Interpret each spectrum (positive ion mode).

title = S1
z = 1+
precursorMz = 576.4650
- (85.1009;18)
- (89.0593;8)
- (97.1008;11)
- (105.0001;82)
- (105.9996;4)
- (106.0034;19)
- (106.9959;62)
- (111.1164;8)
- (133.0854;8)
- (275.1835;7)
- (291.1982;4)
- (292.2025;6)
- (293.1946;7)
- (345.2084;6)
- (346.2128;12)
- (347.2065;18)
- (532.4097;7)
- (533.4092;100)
Best ion formula, uncertain: C32H66NO5S+. Confidence 0.84. RT = 339 s Energy setting: 35.
Peaks: 85.1009: C6H13+ | 97.1008: C7H13+ | 105.0001: C3H5O2S+ | 111.1164: C8H15+ | 291.1982: C15H31O3S+

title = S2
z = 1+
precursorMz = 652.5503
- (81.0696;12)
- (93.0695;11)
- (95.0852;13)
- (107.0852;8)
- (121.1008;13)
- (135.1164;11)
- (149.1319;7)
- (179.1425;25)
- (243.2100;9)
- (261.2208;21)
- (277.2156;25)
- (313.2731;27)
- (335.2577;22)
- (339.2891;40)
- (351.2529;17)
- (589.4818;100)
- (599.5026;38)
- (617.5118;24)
Ion C39H74NO6+, likely [M+NH4]+ of C39H70O6; structure open. Class: Glycerolipids. Confidence 0.99. RT = 338 s Energy setting: 35.
Peaks: 81.0696: C6H9+ | 93.0695: C7H9+ | 95.0852: C7H11+ | 107.0852: C8H11+ | 121.1008: C9H13+ | 135.1164: C10H15+ | 149.1319: C11H17+ | 179.1425: C12H19O+ | 243.2100: C18H27+ | 261.2208: C18H29O+ | 277.2156: C18H29O2+ | 313.2731: C19H37O3+ | 335.2577: C21H35O3+ | 339.2891: C21H39O3+ | 351.2529: C21H35O4+ | 589.4818: C37H65O5+ (C2H9NO lost) | 599.5026: C39H67O4+ (2 H2O + NH3 lost) | 617.5118: C39H69O5+ (H2O + NH3 lost)

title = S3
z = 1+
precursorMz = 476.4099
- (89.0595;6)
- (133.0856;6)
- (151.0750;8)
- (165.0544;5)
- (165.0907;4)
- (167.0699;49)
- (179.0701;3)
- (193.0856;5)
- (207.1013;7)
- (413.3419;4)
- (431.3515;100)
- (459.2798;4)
Best ion formula, uncertain: C30H54NO3+. The call may need more than this one scan. Confidence 0.78. RT = 340 s Energy setting: 35.
Peaks: 151.0750: C9H11O2+ | 165.0544: C9H9O3+ | 167.0699: C9H11O3+ | 193.0856: C11H13O3+ | 207.1013: C12H15O3+ | 413.3419: C28H45O2+ (C2H9NO lost) | 431.3515: C28H47O3+ (C2H7N lost)

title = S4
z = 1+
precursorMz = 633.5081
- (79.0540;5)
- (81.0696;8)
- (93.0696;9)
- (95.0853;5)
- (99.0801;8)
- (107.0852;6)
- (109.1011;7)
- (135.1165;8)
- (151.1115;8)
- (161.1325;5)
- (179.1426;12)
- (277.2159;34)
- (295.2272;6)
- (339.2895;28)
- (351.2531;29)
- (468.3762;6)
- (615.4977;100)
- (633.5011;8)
Best ion formula, uncertain: C39H69O6+. RT = 338 s Energy setting: 35.
Peaks: 79.0540: C6H7+ | 81.0696: C6H9+ | 93.0696: C7H9+ | 95.0853: C7H11+ | 99.0801: C6H11O+ | 107.0852: C8H11+ | 109.1011: C8H13+ | 135.1165: C10H15+ | 151.1115: C10H15O+ | 161.1325: C12H17+ | 179.1426: C12H19O+ | 277.2159: C18H29O2+ | 339.2895: C21H39O3+ | 351.2531: C21H35O4+ | 615.4977: C39H67O5+ (H2O lost) | 633.5011: C39H69O6+ precursor

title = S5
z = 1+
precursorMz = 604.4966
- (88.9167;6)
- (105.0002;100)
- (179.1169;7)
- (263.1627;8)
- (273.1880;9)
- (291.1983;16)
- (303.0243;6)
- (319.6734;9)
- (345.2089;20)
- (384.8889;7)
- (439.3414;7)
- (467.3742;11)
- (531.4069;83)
Tentative formulas, best first: C34H70NO5S+ (55% of fragment height). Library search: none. RT = 340 s Energy setting: 35.

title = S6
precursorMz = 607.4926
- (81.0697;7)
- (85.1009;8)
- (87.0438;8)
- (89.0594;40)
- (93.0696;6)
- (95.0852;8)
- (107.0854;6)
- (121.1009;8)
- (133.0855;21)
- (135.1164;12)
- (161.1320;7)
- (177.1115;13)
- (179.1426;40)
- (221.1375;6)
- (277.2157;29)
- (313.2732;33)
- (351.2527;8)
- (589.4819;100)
Best ion formula, uncertain: C37H67O6+. The spectrum may be mixed. RT = 339 s Energy setting: 35.
Peaks: 81.0697: C6H9+ | 85.1009: C6H13+ | 87.0438: C4H7O2+ | 93.0696: C7H9+ | 95.0852: C7H11+ | 107.0854: C8H11+ | 121.1009: C9H13+ | 135.1164: C10H15+ | 161.1320: C12H17+ | 179.1426: C12H19O+ | 277.2157: C18H29O2+ | 313.2732: C19H37O3+ | 351.2527: C21H35O4+ | 589.4819: C37H65O5+ (H2O lost)

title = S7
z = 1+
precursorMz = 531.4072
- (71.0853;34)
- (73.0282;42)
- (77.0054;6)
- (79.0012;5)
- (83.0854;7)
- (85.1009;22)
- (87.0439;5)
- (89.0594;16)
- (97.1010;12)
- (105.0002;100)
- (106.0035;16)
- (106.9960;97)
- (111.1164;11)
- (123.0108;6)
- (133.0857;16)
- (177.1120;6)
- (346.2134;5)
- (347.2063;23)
Ion C30H59O5S+, likely [M+H]+ of C30H58O5S; structure open. Class: Carboxylic acids and derivatives. Confidence 0.77. RT = 339 s Energy setting: 35.
Ranked candidates for C30H58O5S [M+H]+: Didodecyl 3,3'-sulphinylbispropionate, CCCCCCCCCCCCOC(=O)CC[S+]([O-])CCC(=O)OCCCCCCCCCCCC 0.27 | CCCCCCCCCCCCOC(=O)CCSCCC(=O)OCCCCCCCCCCCCO (in silico) 0.06 | none of these 0.67
Peaks: 71.0853: C5H11+ | 73.0282: C3H5O2+ | 77.0054: C2H5OS+ | 83.0854: C6H11+ | 85.1009: C6H13+ | 87.0439: C4H7O2+ | 97.1010: C7H13+ | 105.0002: C3H5O2S+ | 111.1164: C8H15+ | 123.0108: C3H7O3S+

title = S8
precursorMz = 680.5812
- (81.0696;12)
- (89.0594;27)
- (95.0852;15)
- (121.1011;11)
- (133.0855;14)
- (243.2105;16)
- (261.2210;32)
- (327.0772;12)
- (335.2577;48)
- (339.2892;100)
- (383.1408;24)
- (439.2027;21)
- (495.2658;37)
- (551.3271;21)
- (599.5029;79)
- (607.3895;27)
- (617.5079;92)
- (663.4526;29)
Ion C41H78NO6+, likely [M+NH4]+ of C41H74O6; structure open. Confidence 0.80. RT = 340 s Energy setting: 35.
Peaks: 81.0696: C6H9+ | 95.0852: C7H11+ | 121.1011: C9H13+ | 243.2105: C18H27+ | 261.2210: C18H29O+ | 335.2577: C21H35O3+ | 339.2892: C21H39O3+ | 599.5029: C39H67O4+ (C2H11NO2 lost)

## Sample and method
Species: Homo sapiens
Instrument: Obitrap ID-X Tribrid
This injection: method: reversed-phase C18, positive ESI, lipidomics; clinical group: deceased body donor; decomposition stage: Fresh; material: tibial bone; time: 2-10 days (fresh, pre-placement)
Project: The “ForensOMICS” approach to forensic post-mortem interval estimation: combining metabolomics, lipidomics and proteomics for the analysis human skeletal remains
